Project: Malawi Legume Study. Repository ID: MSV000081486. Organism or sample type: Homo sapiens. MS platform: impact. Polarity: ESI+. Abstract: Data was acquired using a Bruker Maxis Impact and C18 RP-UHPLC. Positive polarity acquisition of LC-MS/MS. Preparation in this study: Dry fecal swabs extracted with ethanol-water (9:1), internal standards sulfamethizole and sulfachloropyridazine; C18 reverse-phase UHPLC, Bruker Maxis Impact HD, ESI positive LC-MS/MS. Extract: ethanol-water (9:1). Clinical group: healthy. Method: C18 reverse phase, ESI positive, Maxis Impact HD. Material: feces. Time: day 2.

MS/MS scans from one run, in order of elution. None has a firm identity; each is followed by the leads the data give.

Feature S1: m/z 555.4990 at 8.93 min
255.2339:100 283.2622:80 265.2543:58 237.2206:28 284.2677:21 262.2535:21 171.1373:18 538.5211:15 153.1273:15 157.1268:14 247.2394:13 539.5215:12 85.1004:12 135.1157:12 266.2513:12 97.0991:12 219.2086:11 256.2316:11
Best ion formula, uncertain: C34H67O5+. This scan alone may not settle the call.

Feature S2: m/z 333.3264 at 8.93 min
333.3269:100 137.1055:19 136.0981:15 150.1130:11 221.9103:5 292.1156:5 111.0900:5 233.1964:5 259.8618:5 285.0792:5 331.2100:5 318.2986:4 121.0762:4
Ion formula C22H41N2+; adduct and structure open. This scan alone may not settle the call.

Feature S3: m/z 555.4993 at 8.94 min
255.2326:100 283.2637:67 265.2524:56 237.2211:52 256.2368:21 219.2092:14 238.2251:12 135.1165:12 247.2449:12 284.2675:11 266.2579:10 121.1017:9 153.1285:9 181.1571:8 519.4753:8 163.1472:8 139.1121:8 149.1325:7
Tentatively 11-(11-hydroxyhexadecanoyloxy)octadecanoic acid, CCCCCCCC(CCCCCCCCCC(=O)O)OC(=O)CCCCCCCCCC(O)CCCCC or a related isomer (C34H66O5, [M+H]+). Class: Fatty Acyls. Confidence 0.52.
Assigned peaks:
  m/z 121.1017 C9H13+
  m/z 135.1165 C10H15+
  m/z 139.1121 C9H15O+
  m/z 149.1325 C11H17+
  m/z 163.1472 C12H19+
  m/z 237.2211 C16H29O+
  m/z 255.2326 C16H31O2+
  m/z 265.2524 C18H33O+
  m/z 283.2637 C18H35O2+
  m/z 519.4753 C34H63O3+

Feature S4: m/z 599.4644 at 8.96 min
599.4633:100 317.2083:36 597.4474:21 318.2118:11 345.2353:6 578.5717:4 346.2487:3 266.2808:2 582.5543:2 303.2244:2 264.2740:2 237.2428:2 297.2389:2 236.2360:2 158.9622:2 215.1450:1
Best ion formula, uncertain: C36H64NaO5+. Another ion of the same compound would help confirm this.

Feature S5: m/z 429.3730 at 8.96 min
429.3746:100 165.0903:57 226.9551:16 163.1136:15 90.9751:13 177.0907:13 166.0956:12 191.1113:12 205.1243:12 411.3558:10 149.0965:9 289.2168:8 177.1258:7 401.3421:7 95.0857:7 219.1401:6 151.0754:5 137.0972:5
Ion formula C29H49O2+; adduct and structure open.

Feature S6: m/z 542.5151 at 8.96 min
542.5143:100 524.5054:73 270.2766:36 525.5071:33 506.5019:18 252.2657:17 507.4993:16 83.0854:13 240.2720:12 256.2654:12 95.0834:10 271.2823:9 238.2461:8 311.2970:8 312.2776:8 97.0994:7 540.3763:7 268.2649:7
C33H68NO4+; most likely C33H67NO4 as [M+H]+. No structure assigned.

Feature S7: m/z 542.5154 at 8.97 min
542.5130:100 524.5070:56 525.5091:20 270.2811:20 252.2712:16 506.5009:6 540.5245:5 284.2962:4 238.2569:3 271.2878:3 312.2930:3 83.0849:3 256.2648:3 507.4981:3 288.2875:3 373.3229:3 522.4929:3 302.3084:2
Ion formula C33H68NO4+; adduct and structure open. This scan alone may not settle the call.

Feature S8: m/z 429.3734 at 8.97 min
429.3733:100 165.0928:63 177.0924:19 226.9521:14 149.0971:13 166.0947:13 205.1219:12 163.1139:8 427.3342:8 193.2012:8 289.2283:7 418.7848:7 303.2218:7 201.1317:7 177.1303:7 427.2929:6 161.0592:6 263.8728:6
Ion formula C29H49O2+; adduct and structure open.
